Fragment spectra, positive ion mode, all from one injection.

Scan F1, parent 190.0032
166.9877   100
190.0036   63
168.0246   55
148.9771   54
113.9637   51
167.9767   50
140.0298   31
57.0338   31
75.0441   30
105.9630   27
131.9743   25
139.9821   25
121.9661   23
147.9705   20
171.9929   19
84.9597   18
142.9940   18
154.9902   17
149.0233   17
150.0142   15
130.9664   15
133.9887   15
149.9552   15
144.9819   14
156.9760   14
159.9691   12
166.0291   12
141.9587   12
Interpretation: Reads as inorganic or metal-containing ion. Confidence 0.80. It comes off at 737 s.

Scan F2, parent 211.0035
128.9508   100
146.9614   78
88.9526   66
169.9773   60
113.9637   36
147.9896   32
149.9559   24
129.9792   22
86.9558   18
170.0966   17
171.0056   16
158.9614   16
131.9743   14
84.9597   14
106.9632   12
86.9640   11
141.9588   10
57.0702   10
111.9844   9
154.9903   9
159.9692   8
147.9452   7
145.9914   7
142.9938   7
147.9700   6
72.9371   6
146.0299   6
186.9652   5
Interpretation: Reads as inorganic or metal-containing ion. Confidence 0.80. It comes off at 738 s.

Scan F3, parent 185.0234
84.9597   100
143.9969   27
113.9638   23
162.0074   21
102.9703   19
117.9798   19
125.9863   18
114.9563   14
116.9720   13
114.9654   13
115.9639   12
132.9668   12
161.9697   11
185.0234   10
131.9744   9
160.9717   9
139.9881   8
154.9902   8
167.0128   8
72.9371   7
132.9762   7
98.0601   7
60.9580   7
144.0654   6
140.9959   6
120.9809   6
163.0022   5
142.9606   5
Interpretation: Reads as inorganic or metal-containing ion. Confidence 0.80. It comes off at 738 s.

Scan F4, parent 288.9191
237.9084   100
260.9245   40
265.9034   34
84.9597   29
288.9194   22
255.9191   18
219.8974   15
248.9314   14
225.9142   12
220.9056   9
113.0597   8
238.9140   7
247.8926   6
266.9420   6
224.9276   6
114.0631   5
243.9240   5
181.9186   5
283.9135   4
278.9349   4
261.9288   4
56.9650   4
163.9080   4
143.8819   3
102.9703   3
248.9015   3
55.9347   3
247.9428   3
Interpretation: Reads as inorganic or metal-containing ion. Confidence 0.80. It comes off at 738 s.

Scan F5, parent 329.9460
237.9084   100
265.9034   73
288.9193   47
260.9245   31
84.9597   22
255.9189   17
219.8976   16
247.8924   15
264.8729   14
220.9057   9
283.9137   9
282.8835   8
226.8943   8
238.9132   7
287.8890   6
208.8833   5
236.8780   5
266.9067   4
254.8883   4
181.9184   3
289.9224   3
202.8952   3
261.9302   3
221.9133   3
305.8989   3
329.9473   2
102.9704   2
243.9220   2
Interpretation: Reads as inorganic or metal-containing ion. Confidence 0.80. It comes off at 739 s.

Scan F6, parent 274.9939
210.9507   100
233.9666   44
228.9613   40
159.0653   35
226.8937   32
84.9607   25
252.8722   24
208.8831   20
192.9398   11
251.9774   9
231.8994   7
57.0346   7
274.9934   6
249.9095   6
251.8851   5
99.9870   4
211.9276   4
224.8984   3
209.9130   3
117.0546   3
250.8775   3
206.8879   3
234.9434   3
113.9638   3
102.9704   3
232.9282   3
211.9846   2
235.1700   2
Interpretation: Reads as inorganic or metal-containing ion. Confidence 0.80. It comes off at 739 s.

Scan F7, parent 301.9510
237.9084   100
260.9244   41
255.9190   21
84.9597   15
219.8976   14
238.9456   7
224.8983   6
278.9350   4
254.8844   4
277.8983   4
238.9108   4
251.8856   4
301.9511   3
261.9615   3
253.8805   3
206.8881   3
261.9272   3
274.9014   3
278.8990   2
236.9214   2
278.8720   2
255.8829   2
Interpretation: Reads as inorganic or metal-containing ion. Confidence 0.80. It comes off at 739 s.

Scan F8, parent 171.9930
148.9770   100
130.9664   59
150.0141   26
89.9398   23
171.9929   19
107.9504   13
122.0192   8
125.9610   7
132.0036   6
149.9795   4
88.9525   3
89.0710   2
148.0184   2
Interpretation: Reads as inorganic or metal-containing ion. Confidence 0.80. It comes off at 742 s.

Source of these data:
Sample origin: Baboon
Mass spectrometer: Q Exactive
Study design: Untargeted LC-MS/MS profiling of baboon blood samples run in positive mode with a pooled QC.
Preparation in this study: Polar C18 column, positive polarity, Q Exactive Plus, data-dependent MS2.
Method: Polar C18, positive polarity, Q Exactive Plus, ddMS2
Material: blood
Study: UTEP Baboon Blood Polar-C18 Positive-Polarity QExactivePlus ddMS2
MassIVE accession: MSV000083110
